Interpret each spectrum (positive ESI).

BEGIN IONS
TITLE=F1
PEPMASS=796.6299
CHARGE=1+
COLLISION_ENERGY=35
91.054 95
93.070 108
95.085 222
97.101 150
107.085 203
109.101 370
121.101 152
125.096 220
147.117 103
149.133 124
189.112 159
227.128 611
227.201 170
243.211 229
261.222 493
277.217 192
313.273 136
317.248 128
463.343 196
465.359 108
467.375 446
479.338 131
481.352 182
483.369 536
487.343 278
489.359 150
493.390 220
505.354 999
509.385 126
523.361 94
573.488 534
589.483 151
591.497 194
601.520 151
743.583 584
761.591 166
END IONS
Best ion formula, uncertain: C46H86NO9+. (p = 0.85). It comes off at 6.1 min.
Annotated peaks: 91.054 = C7H7+; 93.070 = C7H9+; 95.085 = C7H11+; 97.101 = C7H13+; 107.085 = C8H11+; 109.101 = C8H13+; 121.101 = C9H13+; 125.096 = C8H13O+; 147.117 = C11H15+; 149.133 = C11H17+; 189.112 = C9H17O4+; 227.128 = C12H19O4+; 227.201 = C14H27O2+; 243.211 = C18H27+; 261.222 = C18H29O+; 277.217 = C18H29O2+; 313.273 = C19H37O3+; 317.248 = C21H33O2+; 463.343 = C28H47O5+; 465.359 = C28H49O5+; 467.375 = C28H51O5+; 479.338 = C28H47O6+; 481.352 = C28H49O6+; 483.369 = C28H51O6+; 493.390 = C30H53O5+; 509.385 = C30H53O6+; 523.361 = C30H51O7+; 573.488 = C37H65O4+; 589.483 = C37H65O5+; 591.497 = C37H67O5+; 601.520 = C39H69O4+; 743.583 = C46H79O7+ (loss of 2 H2O + NH3); 761.591 = C46H81O8+ (loss of H2O + NH3)

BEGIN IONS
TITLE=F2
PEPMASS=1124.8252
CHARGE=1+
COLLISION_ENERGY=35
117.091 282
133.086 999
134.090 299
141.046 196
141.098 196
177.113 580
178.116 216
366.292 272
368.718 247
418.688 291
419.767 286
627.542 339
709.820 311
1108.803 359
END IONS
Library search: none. No formula scored well. By mass alone: 117.091 C6H13O2+. It comes off at 6.1 min.

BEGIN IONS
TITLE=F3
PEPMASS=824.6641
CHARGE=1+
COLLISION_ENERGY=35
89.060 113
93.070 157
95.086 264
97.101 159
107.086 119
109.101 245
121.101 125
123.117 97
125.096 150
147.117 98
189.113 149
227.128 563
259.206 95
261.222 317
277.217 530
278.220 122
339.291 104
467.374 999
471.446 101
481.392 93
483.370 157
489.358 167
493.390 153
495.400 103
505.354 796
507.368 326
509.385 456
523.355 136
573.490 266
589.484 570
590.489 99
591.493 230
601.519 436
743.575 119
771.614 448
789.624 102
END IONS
Best ion formula, uncertain: C48H90NO9+. It comes off at 6.2 min.
Annotated peaks: 93.070 = C7H9+; 95.086 = C7H11+; 97.101 = C7H13+; 107.086 = C8H11+; 109.101 = C8H13+; 121.101 = C9H13+; 123.117 = C9H15+; 125.096 = C8H13O+; 147.117 = C11H15+; 189.113 = C9H17O4+; 227.128 = C12H19O4+; 259.206 = C18H27O+; 261.222 = C18H29O+; 277.217 = C18H29O2+; 339.291 = C24H37N+•; 467.374 = C28H51O5+; 493.390 = C30H53O5+; 507.368 = C30H51O6+; 509.385 = C30H53O6+; 573.490 = C37H65O4+; 589.484 = C37H65O5+; 601.519 = C39H69O4+; 771.614 = C48H83O7+ (loss of 2 H2O + NH3); 789.624 = C48H85O8+ (loss of H2O + NH3)

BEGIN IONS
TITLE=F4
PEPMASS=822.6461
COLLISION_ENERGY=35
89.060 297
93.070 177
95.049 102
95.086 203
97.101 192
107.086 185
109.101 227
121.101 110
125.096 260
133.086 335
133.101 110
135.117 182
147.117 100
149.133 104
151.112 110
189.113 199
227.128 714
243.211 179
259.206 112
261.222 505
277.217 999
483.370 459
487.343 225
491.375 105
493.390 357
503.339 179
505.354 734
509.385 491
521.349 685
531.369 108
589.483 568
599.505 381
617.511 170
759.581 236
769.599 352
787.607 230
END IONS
Best ion formula, uncertain: C48H88NO9+. It comes off at 6.2 min.
Annotated peaks: 93.070 = C7H9+; 95.049 = C6H7O+; 95.086 = C7H11+; 97.101 = C7H13+; 107.086 = C8H11+; 109.101 = C8H13+; 121.101 = C9H13+; 125.096 = C8H13O+; 135.117 = C10H15+; 147.117 = C11H15+; 149.133 = C11H17+; 151.112 = C10H15O+; 189.113 = C9H17O4+; 227.128 = C12H19O4+; 243.211 = C18H27+; 259.206 = C18H27O+; 261.222 = C18H29O+; 277.217 = C18H29O2+; 483.370 = C28H51O6+; 491.375 = C30H51O5+; 493.390 = C30H53O5+; 505.354 = C30H49O6+; 509.385 = C30H53O6+; 521.349 = C30H49O7+; 589.483 = C37H65O5+; 599.505 = C39H67O4+; 759.581 = C46H79O8+ (loss of C2H9NO); 769.599 = C48H81O7+ (loss of 2 H2O + NH3); 787.607 = C48H83O8+ (loss of H2O + NH3)

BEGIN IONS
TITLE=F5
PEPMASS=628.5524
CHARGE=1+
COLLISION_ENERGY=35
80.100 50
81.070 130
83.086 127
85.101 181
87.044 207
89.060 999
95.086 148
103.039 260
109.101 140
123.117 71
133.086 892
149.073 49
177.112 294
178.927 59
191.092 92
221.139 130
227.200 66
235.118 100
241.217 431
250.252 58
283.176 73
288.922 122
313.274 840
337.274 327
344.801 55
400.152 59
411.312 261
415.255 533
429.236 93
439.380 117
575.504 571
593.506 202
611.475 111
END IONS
Best ion formula, uncertain: C37H74NO6+. It comes off at 6.2 min.
Annotated peaks: 81.070 = C6H9+; 83.086 = C6H11+; 85.101 = C6H13+; 87.044 = C4H7O2+; 95.086 = C7H11+; 103.039 = C4H7O3+; 109.101 = C8H13+; 123.117 = C9H15+; 191.092 = C8H15O5+; 227.200 = C14H27O2+; 235.118 = C10H19O6+; 241.217 = C15H29O2+; 250.252 = C17H32N+; 313.274 = C19H37O3+; 337.274 = C21H37O3+; 439.380 = C27H51O4+; 575.504 = C37H67O4+ (loss of 2 H2O + NH3)

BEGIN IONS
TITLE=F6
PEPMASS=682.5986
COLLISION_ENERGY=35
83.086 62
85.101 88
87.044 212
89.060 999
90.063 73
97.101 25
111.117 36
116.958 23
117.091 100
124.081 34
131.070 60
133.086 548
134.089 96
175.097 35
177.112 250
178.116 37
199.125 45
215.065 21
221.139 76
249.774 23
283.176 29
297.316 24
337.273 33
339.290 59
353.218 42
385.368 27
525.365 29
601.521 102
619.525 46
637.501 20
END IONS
Best ion formula, uncertain: C41H80NO6+. (p = 0.61) The spectrum may be mixed. It comes off at 6.2 min.
Annotated peaks: 83.086 = C6H11+; 85.101 = C6H13+; 87.044 = C4H7O2+; 117.091 = C6H13O2+; 131.070 = C6H11O3+; 339.290 = C21H39O3+; 601.521 = C39H69O4+ (loss of C2H11NO2)

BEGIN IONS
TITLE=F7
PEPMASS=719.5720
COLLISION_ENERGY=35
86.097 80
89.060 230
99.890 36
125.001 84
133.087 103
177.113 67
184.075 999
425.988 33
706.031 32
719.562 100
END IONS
Ion C39H80N2O7P+, likely [M+H]+ of C39H79N2O7P; structure open. (p = 0.84). It comes off at 6.2 min.
Annotated peaks: 86.097 = C5H12N+; 125.001 = C2H6O4P+; 184.075 = C12H10NO+; 719.562 = precursor

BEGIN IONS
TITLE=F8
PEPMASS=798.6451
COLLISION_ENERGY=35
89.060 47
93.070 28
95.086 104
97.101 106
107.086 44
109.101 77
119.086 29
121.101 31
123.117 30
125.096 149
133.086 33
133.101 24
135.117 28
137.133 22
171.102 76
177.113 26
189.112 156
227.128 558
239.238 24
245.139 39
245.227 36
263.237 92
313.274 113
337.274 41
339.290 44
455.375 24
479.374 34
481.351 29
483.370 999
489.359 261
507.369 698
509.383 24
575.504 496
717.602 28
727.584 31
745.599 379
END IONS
Best ion formula, uncertain: C46H88NO9+. (p = 0.69). It comes off at 6.2 min.
Annotated peaks: 95.086 = C7H11+; 97.101 = C7H13+; 107.086 = C8H11+; 109.101 = C8H13+; 125.096 = C8H13O+; 171.102 = C9H15O3+; 189.112 = C9H17O4+; 227.128 = C12H19O4+; 263.237 = C18H31O+; 313.274 = C19H37O3+; 337.274 = C21H37O3+; 339.290 = C21H39O3+; 483.370 = C28H51O6+; 575.504 = C37H67O4+; 745.599 = C46H81O7+ (loss of 2 H2O + NH3)

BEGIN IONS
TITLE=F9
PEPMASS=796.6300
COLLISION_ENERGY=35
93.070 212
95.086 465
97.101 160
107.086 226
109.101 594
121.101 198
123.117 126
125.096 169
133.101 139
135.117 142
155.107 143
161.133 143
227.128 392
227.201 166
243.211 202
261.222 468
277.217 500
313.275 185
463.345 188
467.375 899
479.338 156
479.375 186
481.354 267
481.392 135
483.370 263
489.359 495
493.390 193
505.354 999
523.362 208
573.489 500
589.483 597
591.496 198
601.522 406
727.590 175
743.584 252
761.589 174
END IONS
Best ion formula, uncertain: C46H86NO9+. This scan alone may not settle the call. (p = 0.83). It comes off at 6.2 min.
Annotated peaks: 93.070 = C7H9+; 95.086 = C7H11+; 97.101 = C7H13+; 107.086 = C8H11+; 109.101 = C8H13+; 121.101 = C9H13+; 123.117 = C9H15+; 125.096 = C8H13O+; 135.117 = C10H15+; 155.107 = C9H15O2+; 161.133 = C12H17+; 227.128 = C12H19O4+; 227.201 = C14H27O2+; 243.211 = C18H27+; 261.222 = C18H29O+; 277.217 = C18H29O2+; 313.275 = C19H37O3+; 467.375 = C28H51O5+; 479.338 = C28H47O6+; 479.375 = C29H51O5+; 481.354 = C28H49O6+; 483.370 = C28H51O6+; 493.390 = C30H53O5+; 523.362 = C30H51O7+; 573.489 = C37H65O4+; 589.483 = C37H65O5+; 591.496 = C37H67O5+; 743.584 = C46H79O7+ (loss of 2 H2O + NH3)

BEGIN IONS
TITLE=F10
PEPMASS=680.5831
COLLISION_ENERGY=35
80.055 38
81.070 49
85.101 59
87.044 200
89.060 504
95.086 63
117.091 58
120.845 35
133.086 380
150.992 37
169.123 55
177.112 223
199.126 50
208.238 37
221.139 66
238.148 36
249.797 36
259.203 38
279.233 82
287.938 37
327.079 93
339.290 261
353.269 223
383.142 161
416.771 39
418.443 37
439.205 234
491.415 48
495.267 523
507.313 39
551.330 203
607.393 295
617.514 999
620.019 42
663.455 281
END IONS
Best ion formula, uncertain: C41H78NO6+. The spectrum may be mixed. It comes off at 6.2 min.
Annotated peaks: 81.070 = C6H9+; 85.101 = C6H13+; 87.044 = C4H7O2+; 95.086 = C7H11+; 117.091 = C6H13O2+; 169.123 = C10H17O2+; 279.233 = C18H31O2+; 339.290 = C21H39O3+; 353.269 = C21H37O4+; 617.514 = C39H69O5+ (loss of C2H9NO)

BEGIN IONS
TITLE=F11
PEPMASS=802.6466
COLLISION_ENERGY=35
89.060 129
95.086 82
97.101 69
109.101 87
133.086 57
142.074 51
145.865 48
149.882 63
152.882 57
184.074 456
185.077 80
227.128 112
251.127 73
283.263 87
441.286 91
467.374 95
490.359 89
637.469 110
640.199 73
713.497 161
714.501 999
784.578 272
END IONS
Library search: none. No formula scored well. By mass alone: 109.101 C8H13+, 97.101 C7H13+, 95.086 C7H11+, 89.060 C4H9O2+. It comes off at 6.2 min.

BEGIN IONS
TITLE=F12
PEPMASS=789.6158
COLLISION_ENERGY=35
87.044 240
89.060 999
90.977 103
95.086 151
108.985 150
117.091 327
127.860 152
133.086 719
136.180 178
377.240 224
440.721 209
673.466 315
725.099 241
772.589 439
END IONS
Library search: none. No formula scored well. Mass differences fit NH3 to 772.589. By mass alone: 117.091 C6H13O2+, 95.086 C7H11+, 89.060 C4H9O2+, 87.044 C4H7O2+. It comes off at 6.2 min.

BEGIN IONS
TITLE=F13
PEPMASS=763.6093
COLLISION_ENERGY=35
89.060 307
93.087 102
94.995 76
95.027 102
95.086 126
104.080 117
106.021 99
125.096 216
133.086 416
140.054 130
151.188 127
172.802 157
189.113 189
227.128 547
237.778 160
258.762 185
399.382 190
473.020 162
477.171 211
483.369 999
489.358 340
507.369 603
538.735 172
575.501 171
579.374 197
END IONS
Best ion formula, uncertain: C46H83O8+. It comes off at 6.2 min.
Annotated peaks: 95.086 = C7H11+; 125.096 = C8H13O+; 189.113 = C9H17O4+; 227.128 = C12H19O4+; 399.382 = C25H51O3+; 483.369 = C28H51O6+; 489.358 = C30H49O5+; 507.369 = C30H51O6+; 575.501 = C37H67O4+

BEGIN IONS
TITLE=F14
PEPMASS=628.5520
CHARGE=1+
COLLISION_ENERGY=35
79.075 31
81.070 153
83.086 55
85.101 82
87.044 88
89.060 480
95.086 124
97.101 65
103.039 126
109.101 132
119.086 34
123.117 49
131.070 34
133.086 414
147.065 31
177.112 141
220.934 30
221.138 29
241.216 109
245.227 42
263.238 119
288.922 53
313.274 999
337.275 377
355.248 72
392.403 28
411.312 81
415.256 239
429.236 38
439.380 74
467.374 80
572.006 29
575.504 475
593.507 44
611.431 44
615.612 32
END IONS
Best ion formula, uncertain: C37H74NO6+. It comes off at 6.2 min.
Annotated peaks: 81.070 = C6H9+; 83.086 = C6H11+; 85.101 = C6H13+; 87.044 = C4H7O2+; 95.086 = C7H11+; 97.101 = C7H13+; 103.039 = C4H7O3+; 109.101 = C8H13+; 123.117 = C9H15+; 241.216 = C15H29O2+; 245.227 = C18H29+; 263.238 = C18H31O+; 313.274 = C19H37O3+; 337.275 = C21H37O3+; 439.380 = C27H51O4+; 575.504 = C37H67O4+ (loss of 2 H2O + NH3)

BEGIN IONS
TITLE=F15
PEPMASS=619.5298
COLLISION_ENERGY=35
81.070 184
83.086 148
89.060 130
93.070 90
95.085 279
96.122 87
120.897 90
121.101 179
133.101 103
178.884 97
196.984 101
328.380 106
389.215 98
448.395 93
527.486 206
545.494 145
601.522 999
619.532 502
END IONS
Best ion formula, uncertain: C39H71O5+. (p = 0.76) The spectrum may be mixed. It comes off at 6.2 min.
Annotated peaks: 81.070 = C6H9+; 83.086 = C6H11+; 93.070 = C7H9+; 95.085 = C7H11+; 121.101 = C9H13+; 545.494 = C36H65O3+ (loss of C3H6O2); 601.522 = C39H69O4+ (loss of H2O); 619.532 = precursor

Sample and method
Organism or sample type: Homo sapiens
MS platform: Obitrap ID-X Tribrid
Clinical group: deceased body donor
Time: 2-10 days (fresh, pre-placement)
Method: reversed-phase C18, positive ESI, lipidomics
Decomposition stage: Fresh
Material: tibial bone
Dataset: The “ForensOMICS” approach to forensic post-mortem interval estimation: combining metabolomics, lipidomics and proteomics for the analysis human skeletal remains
